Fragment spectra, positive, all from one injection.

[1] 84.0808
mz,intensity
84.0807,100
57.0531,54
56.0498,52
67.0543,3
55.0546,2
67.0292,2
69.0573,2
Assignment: Likely formula C5H9N ([M+H]+, ion C5H10N+). It comes off at 5.4 min.

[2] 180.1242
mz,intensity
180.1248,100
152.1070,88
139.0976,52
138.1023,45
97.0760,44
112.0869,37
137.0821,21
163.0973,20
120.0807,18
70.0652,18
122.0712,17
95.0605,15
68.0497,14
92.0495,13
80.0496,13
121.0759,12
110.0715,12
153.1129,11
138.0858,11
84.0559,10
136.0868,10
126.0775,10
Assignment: Ion formula C8H14N5+; adduct and structure open. It comes off at 5.5 min.
Structure candidates for C8H13N5 [M+H]+, most likely first: Cc1nc(N)nc(NC2(C)CC2)n1 16%; other 84%
Peak formulas, by exact mass: 68.0497 = C4H6N+; 70.0652 = C4H8N+; 80.0496 = C5H6N+; 84.0559 = C3H6N3+; 92.0495 = C6H6N+; 95.0605 = C5H7N2+; 97.0760 = C5H9N2+; 110.0715 = C5H8N3+; 112.0869 = C5H10N3+; 121.0759 = C7H9N2+; 122.0712 = C6H8N3+; 136.0868 = C7H10N3+; 137.0821 = C6H9N4+; 138.1023 = C7H12N3+; 139.0976 = C6H11N4+; 163.0973 = C8H11N4+; 180.1248 = C8H14N5+ (precursor)

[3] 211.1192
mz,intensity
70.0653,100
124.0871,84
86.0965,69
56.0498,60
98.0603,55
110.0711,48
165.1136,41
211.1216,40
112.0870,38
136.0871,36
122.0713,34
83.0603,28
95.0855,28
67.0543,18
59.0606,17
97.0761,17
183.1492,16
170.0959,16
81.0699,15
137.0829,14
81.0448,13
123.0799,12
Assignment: Best ion formula, uncertain: C9H15N4O2+. It comes off at 5.5 min.
Peak formulas, by exact mass: 56.0498 = C3H6N+; 59.0606 = C2H7N2+; 67.0543 = C5H7+; 70.0653 = C4H8N+; 81.0448 = C4H5N2+; 81.0699 = C6H9+; 83.0603 = C4H7N2+; 86.0965 = C5H12N+; 95.0855 = C7H11+; 97.0761 = C5H9N2+; 98.0603 = C5H8NO+; 110.0711 = C5H8N3+; 112.0870 = C5H10N3+; 122.0713 = C6H8N3+; 124.0871 = C6H10N3+; 136.0871 = C7H10N3+; 137.0829 = C6H9N4+; 165.1136 = C8H13N4+

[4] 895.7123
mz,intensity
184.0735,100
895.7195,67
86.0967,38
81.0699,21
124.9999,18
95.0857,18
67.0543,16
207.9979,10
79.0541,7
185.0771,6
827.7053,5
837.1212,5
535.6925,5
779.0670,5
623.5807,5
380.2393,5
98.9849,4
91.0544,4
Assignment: Low-mass fragments fit 95.0857 C7H11+, 86.0967 C5H12N+, 81.0699 C6H9+, 79.0541 C6H7+, 67.0543 C5H7+. No confident formula. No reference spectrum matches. It comes off at 5.6 min.

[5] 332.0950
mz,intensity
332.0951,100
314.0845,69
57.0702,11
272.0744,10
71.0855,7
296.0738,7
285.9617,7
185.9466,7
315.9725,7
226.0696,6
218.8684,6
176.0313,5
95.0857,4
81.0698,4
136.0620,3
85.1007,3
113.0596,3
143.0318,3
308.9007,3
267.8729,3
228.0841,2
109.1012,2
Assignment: Tentatively CC(=O)NC1CC(O)(C(=O)O)OC(C(O)C(O)CO)C1O or a related isomer (C11H19NO9, [M+Na]+). Likely class: Organooxygen compounds. It comes off at 5.8 min.
Structure candidates for C11H19NO9 [M+Na]+, most likely first: N-acetylneuraminate, CC(=O)NC1C(O)CC(O)(C(=O)O)OC1C(O)C(O)CO 30%; CC(=O)NC(O)(CC(=O)C(=O)O)CC(O)C(O)C(O)CO 13%; CC(=O)N(O)C1C(O)CC(O)(C(=O)O)OC1CC(O)CO 8%; CC(=O)NC1CC(O)(C(=O)O)OC(C(O)C(O)CO)C1O 5%; other 44%
Peak formulas, by exact mass: 57.0702 = C4H9+; 71.0855 = C5H11+; 81.0698 = C6H9+; 85.1007 = C6H13+; 95.0857 = C7H11+; 113.0596 = C6H9O2+; 143.0318 = C4H8NaO4+; 226.0696 = C8H13NNaO5+; 272.0744 = C9H15NNaO7+; 314.0845 = C11H17NNaO8+; 332.0951 = C11H19NNaO9+ (precursor)

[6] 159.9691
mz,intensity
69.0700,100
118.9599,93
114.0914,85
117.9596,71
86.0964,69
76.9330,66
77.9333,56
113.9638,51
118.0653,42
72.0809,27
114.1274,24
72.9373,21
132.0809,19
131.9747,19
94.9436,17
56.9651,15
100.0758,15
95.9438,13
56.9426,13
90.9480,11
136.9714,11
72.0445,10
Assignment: Probably not a sample metabolite as such: iron adduct ion, FeC3H6NO3+. A better scan would help confirm this. It comes off at 5.9 min.

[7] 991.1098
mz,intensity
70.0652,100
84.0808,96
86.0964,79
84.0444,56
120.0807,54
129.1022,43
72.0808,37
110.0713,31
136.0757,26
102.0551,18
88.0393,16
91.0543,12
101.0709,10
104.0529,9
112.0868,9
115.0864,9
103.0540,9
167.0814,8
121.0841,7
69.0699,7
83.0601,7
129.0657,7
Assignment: Low-mass fragments fit 167.0814 C8H11N2O2+, 136.0757 C8H10NO+, 129.1022 C6H13N2O+, 129.0657 C5H9N2O2+, 120.0807 C8H10N+, 115.0864 C5H11N2O+, 112.0868 C5H10N3+, 110.0713 C5H8N3+, 103.0540 C8H7+, 102.0551 C4H8NO2+, 101.0709 C4H9N2O+, 91.0543 C7H7+, 88.0393 C3H6NO2+, 86.0964 C5H12N+, 84.0808 C5H10N+, 84.0444 C4H6NO+, 83.0601 C4H7N2+, 72.0808 C4H10N+, 70.0652 C4H8N+, 69.0699 C5H9+. No confident formula. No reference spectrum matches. It comes off at 6.0 min.

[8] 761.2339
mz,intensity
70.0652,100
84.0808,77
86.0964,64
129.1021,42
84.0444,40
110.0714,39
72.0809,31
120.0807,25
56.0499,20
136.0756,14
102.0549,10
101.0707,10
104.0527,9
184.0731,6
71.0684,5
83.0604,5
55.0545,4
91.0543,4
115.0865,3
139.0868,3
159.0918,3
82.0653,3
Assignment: Low-mass fragments fit 136.0756 C8H10NO+, 129.1021 C6H13N2O+, 120.0807 C8H10N+, 110.0714 C5H8N3+, 102.0549 C4H8NO2+, 101.0707 C4H9N2O+, 86.0964 C5H12N+, 84.0808 C5H10N+, 84.0444 C4H6NO+, 83.0604 C4H7N2+, 72.0809 C4H10N+, 70.0652 C4H8N+, 56.0499 C3H6N+. No confident formula. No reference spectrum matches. It comes off at 6.1 min.

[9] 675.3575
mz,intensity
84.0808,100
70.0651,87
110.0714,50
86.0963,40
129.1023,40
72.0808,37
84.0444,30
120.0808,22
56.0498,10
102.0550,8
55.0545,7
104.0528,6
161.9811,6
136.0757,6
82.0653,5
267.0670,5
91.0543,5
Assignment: Low-mass fragments fit 136.0757 C8H10NO+, 129.1023 C6H13N2O+, 120.0808 C8H10N+, 110.0714 C5H8N3+, 102.0550 C4H8NO2+, 86.0963 C5H12N+, 84.0808 C5H10N+, 84.0444 C4H6NO+, 82.0653 C5H8N+, 72.0808 C4H10N+, 70.0651 C4H8N+, 56.0498 C3H6N+, 55.0545 C4H7+. No confident formula. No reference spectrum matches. It comes off at 6.1 min.

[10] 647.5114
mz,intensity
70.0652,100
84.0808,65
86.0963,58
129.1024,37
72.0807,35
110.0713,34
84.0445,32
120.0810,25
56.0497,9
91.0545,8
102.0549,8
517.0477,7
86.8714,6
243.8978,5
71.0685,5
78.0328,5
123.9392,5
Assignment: Low-mass fragments fit 129.1024 C6H13N2O+, 120.0810 C8H10N+, 110.0713 C5H8N3+, 102.0549 C4H8NO2+, 91.0545 C7H7+, 86.0963 C5H12N+, 84.0808 C5H10N+, 84.0445 C4H6NO+, 72.0807 C4H10N+, 70.0652 C4H8N+, 56.0497 C3H6N+. Ranked ion formulas (unconfirmed): C35H72N2O6P+ (score 0.26, explains 74%); C37H67N4O5+ (score 0.09, explains 82%). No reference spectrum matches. It comes off at 6.1 min.

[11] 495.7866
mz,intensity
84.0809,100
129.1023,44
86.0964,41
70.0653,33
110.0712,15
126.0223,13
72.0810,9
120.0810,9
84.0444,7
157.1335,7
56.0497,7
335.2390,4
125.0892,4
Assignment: Low-mass fragments fit 157.1335 C8H17N2O+, 129.1023 C6H13N2O+, 120.0810 C8H10N+, 110.0712 C5H8N3+, 86.0964 C5H12N+, 84.0809 C5H10N+, 84.0444 C4H6NO+, 72.0810 C4H10N+, 70.0653 C4H8N+, 56.0497 C3H6N+. No confident formula. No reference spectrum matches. It comes off at 6.2 min.

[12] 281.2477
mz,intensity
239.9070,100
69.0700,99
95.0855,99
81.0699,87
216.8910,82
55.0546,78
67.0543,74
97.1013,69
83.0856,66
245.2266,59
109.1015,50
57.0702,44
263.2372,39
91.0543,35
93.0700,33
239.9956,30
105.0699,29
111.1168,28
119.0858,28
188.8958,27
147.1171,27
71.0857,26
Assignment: Ion formula C18H33O2+; adduct and structure open. Likely class: Fatty Acyls. It comes off at 6.6 min.
Peak formulas, by exact mass: 55.0546 = C4H7+; 57.0702 = C4H9+; 67.0543 = C5H7+; 69.0700 = C5H9+; 71.0857 = C5H11+; 81.0699 = C6H9+; 83.0856 = C6H11+; 91.0543 = C7H7+; 93.0700 = C7H9+; 95.0855 = C7H11+; 97.1013 = C7H13+; 105.0699 = C8H9+; 109.1015 = C8H13+; 111.1168 = C8H15+; 119.0858 = C9H11+; 147.1171 = C11H15+; 245.2266 = C18H29+; 263.2372 = C18H31O+

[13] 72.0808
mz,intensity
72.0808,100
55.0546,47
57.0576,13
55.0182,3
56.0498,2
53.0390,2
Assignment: Ion formula C4H10N+; adduct and structure open. It comes off at 6.7 min.
Peak formulas, by exact mass: 55.0546 = C4H7+; 56.0498 = C3H6N+; 72.0808 = C4H10N+ (precursor)

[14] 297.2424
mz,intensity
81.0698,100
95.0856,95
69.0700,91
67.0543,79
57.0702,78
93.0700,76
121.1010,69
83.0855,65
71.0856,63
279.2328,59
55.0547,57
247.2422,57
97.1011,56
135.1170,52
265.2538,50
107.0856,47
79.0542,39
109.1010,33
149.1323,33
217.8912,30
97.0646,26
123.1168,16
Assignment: A weak lead: FA 18:1;O2, C18H34O4, [M+H-H2O]+. It comes off at 7.2 min.
Peak formulas, by exact mass: 55.0547 = C4H7+; 57.0702 = C4H9+; 67.0543 = C5H7+; 69.0700 = C5H9+; 71.0856 = C5H11+; 79.0542 = C6H7+; 81.0698 = C6H9+; 83.0855 = C6H11+; 93.0700 = C7H9+; 95.0856 = C7H11+; 97.0646 = C6H9O+; 97.1011 = C7H13+; 107.0856 = C8H11+; 109.1010 = C8H13+; 121.1010 = C9H13+; 123.1168 = C9H15+; 135.1170 = C10H15+; 149.1323 = C11H17+; 279.2328 = C18H31O2+

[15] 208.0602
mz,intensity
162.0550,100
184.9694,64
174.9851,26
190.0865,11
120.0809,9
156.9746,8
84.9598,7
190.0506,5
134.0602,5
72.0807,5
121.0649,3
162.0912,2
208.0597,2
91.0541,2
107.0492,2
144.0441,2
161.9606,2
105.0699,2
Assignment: Likely formula C10H9NO4 ([M+H]+, ion C10H10NO4+). Much of the strong signal is not assigned to this ion. It comes off at 7.2 min.

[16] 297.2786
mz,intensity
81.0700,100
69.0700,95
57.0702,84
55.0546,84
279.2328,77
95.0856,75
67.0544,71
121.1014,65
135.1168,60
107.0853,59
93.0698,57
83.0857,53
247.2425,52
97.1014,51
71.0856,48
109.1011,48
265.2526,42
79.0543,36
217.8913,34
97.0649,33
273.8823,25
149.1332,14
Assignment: A weak lead: FA 18:1 methyl ester, C19H36O2, [M+H]+. It comes off at 7.4 min.
Peak formulas, by exact mass: 55.0546 = C4H7+; 57.0702 = C4H9+; 67.0544 = C5H7+; 69.0700 = C5H9+; 71.0856 = C5H11+; 79.0543 = C6H7+; 81.0700 = C6H9+; 83.0857 = C6H11+; 93.0698 = C7H9+; 95.0856 = C7H11+; 97.0649 = C6H9O+; 97.1014 = C7H13+; 107.0853 = C8H11+; 109.1011 = C8H13+; 121.1014 = C9H13+; 135.1168 = C10H15+; 149.1332 = C11H17+; 247.2425 = C18H31+; 265.2526 = C18H33O+

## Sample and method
Acquired on: Q Exactive
Run type: blank
Method: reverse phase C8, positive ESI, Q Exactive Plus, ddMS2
Title: Mice GIMap Large-Intestine Positive
